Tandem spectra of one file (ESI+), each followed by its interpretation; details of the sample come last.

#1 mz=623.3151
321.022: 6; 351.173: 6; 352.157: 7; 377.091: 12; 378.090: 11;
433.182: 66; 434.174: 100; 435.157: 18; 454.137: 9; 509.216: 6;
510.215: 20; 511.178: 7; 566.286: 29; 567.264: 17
Tentative composition C33H51O7P2+. What was isolated is the M+2 isotope of that ion. Retention time: 12.0 min.

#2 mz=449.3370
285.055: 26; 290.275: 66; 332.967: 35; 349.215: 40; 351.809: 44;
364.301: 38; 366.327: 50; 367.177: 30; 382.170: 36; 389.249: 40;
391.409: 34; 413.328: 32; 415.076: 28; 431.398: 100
Tentative composition C26H45N2O4+. This scan alone may not settle the call. Much of the strong signal is not assigned to this ion. Retention time: 11.7 min.

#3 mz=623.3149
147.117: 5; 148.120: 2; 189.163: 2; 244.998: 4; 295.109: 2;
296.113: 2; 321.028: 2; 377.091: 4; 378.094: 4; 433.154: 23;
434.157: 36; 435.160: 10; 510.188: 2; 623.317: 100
Tentative composition C33H51O7P2+. What was isolated is the M+2 isotope of that ion. Retention time: 12.2 min.

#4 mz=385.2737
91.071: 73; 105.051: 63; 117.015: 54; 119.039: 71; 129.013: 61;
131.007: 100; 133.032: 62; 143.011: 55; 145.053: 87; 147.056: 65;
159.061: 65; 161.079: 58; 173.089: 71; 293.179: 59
Composition C25H37O3+; not identified further. This scan alone may not settle the call. Much of the strong signal is not assigned to this ion. Retention time: 11.7 min.

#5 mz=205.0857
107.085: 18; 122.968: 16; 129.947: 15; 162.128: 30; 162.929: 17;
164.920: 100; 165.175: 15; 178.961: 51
Likely inorganic or metal-containing ion. Confidence 0.80. Retention time: 11.6 min.

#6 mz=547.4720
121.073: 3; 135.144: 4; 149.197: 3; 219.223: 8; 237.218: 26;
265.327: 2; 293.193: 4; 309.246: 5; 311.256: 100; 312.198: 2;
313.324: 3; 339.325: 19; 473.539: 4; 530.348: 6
Tentative composition C35H63O4+. Retention time: 13.3 min.

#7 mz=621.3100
147.117: 10 "C11H15+"; 215.144: 5 "C15H19O+"; 223.053: 6 "C11H12O3P+"; 244.998: 8 "C5H11O7P2+"; 271.207: 6 "C19H27O+";
279.116: 7; 295.110: 4; 321.030: 4; 377.093: 9 "C15H23O7P2+"; 433.155: 56 "C19H31O7P2+";
434.159: 11; 453.124: 4 "C21H27O7P2+"; 509.187: 6 "C25H35O7P2+"; 621.312: 100 "precursor"
C33H51O7P2+; most likely C33H50O7P2 as [M+H]+. No structure assigned. This scan alone may not settle the call. Confidence 0.88. Retention time: 12.0 min.
Structure candidates for C33H50O7P2 [M+H]+, most likely first: CC(C)(C)c1ccc(OP2OCC3(CO2)COP(=O)(Oc2ccc(C(C)(C)C)cc2C(C)(C)C)OC3)c(C(C)(C)C)c1, p=0.29; CC(C)(C)c1ccc(OP2(=O)OCC3(CO2)COP(=O)(c2ccc(C(C)(C)C)cc2C(C)(C)C)OC3)c(C(C)(C)C)c1 (in silico), p=0.03; none of these, p=0.68

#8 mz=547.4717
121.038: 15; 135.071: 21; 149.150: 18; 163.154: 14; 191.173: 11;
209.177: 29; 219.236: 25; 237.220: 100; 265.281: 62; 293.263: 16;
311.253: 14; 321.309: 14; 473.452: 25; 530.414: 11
Tentative composition C35H63O4+. Retention time: 13.0 min.

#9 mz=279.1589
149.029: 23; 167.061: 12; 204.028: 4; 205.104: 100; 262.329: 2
Composition C16H23O4+; not identified further. This scan alone may not settle the call. Much of the strong signal is not assigned to this ion. Retention time: 12.0 min.

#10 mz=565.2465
159.080: 9 "C11H11O+"; 213.163: 7 "C16H21+"; 215.143: 28 "C15H19O+"; 223.052: 69 "C11H12O3P+"; 241.063: 7 "C11H14O4P+";
271.206: 32 "C19H27O+"; 279.114: 59 "C15H20O3P+"; 297.125: 8 "C15H22O4P+"; 335.178: 17 "C19H28O3P+"; 377.090: 8 "C15H23O7P2+";
397.060: 8 "C17H19O7P2+"; 453.124: 49 "C21H27O7P2+"; 509.185: 100 "C25H35O7P2+ (C4H8 lost)"; 565.247: 31 "precursor"
Tentative composition C29H43O7P2+. Confidence 0.58. Retention time: 12.2 min.

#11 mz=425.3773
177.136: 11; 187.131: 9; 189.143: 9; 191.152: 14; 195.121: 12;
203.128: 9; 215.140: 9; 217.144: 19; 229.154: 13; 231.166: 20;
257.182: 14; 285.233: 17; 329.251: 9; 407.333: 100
Tentative composition C30H49O+. This scan alone may not settle the call. Much of the strong signal is not assigned to this ion. Retention time: 12.6 min.

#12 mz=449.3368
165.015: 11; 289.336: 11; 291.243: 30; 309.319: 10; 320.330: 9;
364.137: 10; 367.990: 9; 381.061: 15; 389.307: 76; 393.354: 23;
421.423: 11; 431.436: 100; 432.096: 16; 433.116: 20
Tentative composition C26H45N2O4+. This scan alone may not settle the call. Much of the strong signal is not assigned to this ion. Retention time: 11.6 min.

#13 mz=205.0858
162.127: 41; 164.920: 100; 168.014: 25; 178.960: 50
Likely inorganic or metal-containing ion. This scan alone may not settle the call. Confidence 0.78. Retention time: 12.9 min.

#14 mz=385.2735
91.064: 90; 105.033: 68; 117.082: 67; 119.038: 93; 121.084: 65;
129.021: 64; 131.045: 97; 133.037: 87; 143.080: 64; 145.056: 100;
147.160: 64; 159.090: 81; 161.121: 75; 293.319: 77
Composition C25H37O3+; not identified further. This scan alone may not settle the call. Much of the strong signal is not assigned to this ion. Retention time: 11.8 min.

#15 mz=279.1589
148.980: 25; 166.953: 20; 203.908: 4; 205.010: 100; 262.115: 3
Tentative composition C16H23O4+. This scan alone may not settle the call. Much of the strong signal is not assigned to this ion. Retention time: 11.7 min.

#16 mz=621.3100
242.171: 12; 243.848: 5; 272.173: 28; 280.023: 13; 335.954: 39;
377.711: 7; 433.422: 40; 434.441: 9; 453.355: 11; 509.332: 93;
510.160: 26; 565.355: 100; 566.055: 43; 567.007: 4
Composition C33H51O7P2+; not identified further. This scan alone may not settle the call. Much of the strong signal is not assigned to this ion. Retention time: 12.0 min.

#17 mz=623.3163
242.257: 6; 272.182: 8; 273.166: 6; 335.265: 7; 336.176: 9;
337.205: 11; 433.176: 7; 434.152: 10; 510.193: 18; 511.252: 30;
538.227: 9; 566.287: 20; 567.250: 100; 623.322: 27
Tentative composition C33H51O7P2+. What was isolated is the M+2 isotope of that ion. Retention time: 12.4 min.

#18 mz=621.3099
117.010: 19; 271.206: 3 "C19H27O+"; 279.115: 3 "C15H20O3P+"; 321.029: 3 "C11H15O7P2+"; 363.173: 5 "C20H28O4P+";
377.092: 12 "C15H23O7P2+"; 433.155: 3 "C19H31O7P2+"; 453.123: 5 "C21H27O7P2+"; 479.175: 4 "C24H33O6P2+"; 509.186: 20 "C25H35O7P2+";
535.238: 9 "C28H41O6P2+ (C5H10O lost)"; 565.248: 18 "C29H43O7P2+ (C4H8 lost)"; 591.300: 4 "C32H49O6P2+ (CH2O lost)"; 621.311: 100 "precursor"
C33H51O7P2+; most likely C33H50O7P2 as [M+H]+. No structure assigned. This scan alone may not settle the call. Confidence 0.84. Retention time: 12.9 min.
Structure candidates for C33H50O7P2 [M+H]+, most likely first: CC(C)(C)c1ccc(OP2OCC3(CO2)COP(=O)(Oc2ccc(C(C)(C)C)cc2C(C)(C)C)OC3)c(C(C)(C)C)c1, p=0.29; CC(C)(C)c1ccc(OP2(=O)OCC3(CO2)COP(=O)(c2ccc(C(C)(C)C)cc2C(C)(C)C)OC3)c(C(C)(C)C)c1 (in silico), p=0.03; none of these, p=0.68

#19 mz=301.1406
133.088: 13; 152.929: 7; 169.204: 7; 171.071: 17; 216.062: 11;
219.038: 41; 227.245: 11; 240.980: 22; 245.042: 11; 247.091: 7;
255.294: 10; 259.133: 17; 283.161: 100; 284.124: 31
Composition C16H22NaO4+; not identified further. This scan alone may not settle the call. Much of the strong signal is not assigned to this ion. Retention time: 11.5 min.

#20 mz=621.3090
215.136: 4; 241.187: 7; 243.142: 2; 271.191: 14 "C15H27O4+"; 279.154: 5;
335.137: 21 "C11H29O7P2+"; 433.198: 6; 453.193: 4; 509.168: 37; 565.245: 100 "C29H43O7P2+ (C4H8 lost)"
C33H51O7P2+; most likely C33H50O7P2 as [M+H]+. No structure assigned. Class: Benzene and substituted derivatives. This scan alone may not settle the call. Confidence 0.89. Retention time: 12.7 min.
Structure candidates for C33H50O7P2 [M+H]+, most likely first: CC(C)(C)c1ccc(OP2OCC3(CO2)COP(=O)(Oc2ccc(C(C)(C)C)cc2C(C)(C)C)OC3)c(C(C)(C)C)c1, p=0.29; CC(C)(C)c1ccc(OP2(=O)OCC3(CO2)COP(=O)(c2ccc(C(C)(C)C)cc2C(C)(C)C)OC3)c(C(C)(C)C)c1 (in silico), p=0.03; none of these, p=0.68

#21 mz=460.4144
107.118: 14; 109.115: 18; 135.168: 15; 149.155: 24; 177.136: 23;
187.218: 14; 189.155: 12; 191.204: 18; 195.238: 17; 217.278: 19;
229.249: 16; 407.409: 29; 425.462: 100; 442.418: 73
Tentative composition C30H54NO2+. Much of the strong signal is not assigned to this ion. Retention time: 12.6 min.

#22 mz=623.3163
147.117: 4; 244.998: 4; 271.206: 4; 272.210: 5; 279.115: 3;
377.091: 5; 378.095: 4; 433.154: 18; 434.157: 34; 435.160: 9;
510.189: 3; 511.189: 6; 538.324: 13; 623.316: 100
Tentative composition C33H51O7P2+. What was isolated is the M+2 isotope of that ion. Retention time: 12.4 min.

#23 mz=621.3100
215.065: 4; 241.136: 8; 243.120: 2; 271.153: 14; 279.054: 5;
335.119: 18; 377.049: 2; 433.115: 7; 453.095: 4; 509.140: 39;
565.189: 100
Composition C33H51O7P2+; not identified further. This scan alone may not settle the call. Much of the strong signal is not assigned to this ion. Retention time: 12.4 min.

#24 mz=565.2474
104.107: 9; 128.953: 9; 159.080: 10 "C11H11O+"; 193.042: 9; 215.143: 36 "C15H19O+";
223.052: 74 "C11H12O3P+"; 241.063: 9 "C11H14O4P+"; 271.206: 49 "C19H27O+"; 279.115: 65 "C15H20O3P+"; 335.177: 21 "C19H28O3P+";
377.092: 12 "C15H23O7P2+"; 453.123: 55 "C21H27O7P2+"; 509.185: 100 "C25H35O7P2+ (C4H8 lost)"; 565.248: 36 "precursor"
Tentative composition C29H43O7P2+. Confidence 0.58. Retention time: 12.4 min.

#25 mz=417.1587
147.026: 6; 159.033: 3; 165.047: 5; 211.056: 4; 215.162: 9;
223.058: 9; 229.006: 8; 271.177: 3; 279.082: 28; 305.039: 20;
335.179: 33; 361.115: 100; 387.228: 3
Tentative composition C19H31O6P2+. This scan alone may not settle the call. Much of the strong signal is not assigned to this ion. Retention time: 12.6 min.

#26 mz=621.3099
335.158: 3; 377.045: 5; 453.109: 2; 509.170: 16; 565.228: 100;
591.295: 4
Composition C33H51O7P2+; not identified further. This scan alone may not settle the call. Much of the strong signal is not assigned to this ion. Retention time: 12.9 min.

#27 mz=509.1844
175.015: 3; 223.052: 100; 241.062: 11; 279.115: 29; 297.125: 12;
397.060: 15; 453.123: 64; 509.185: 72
Likely metal adduct ion. Confidence 0.66. Retention time: 12.3 min.

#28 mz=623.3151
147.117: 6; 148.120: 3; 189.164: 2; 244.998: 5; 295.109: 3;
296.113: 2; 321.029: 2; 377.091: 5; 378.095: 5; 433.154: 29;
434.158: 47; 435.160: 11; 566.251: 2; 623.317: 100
Tentative composition C33H51O7P2+. What was isolated is the M+2 isotope of that ion. Retention time: 12.0 min.

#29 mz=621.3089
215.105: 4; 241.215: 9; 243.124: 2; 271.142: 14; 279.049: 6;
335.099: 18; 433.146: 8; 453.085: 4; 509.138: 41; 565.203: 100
Composition C33H51O7P2+; not identified further. This scan alone may not settle the call. Much of the strong signal is not assigned to this ion. Retention time: 12.2 min.

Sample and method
Organism or sample type: Homo sapiens
MS platform: LTQ Orbitrap Velos
Sample: time: 48 h post infection; strain: Huh7 cell line; treatment: Zika virus infection; method: positive ion mode lipidomics, LC-MS/MS; material: cultured cells (lipid extract)
Data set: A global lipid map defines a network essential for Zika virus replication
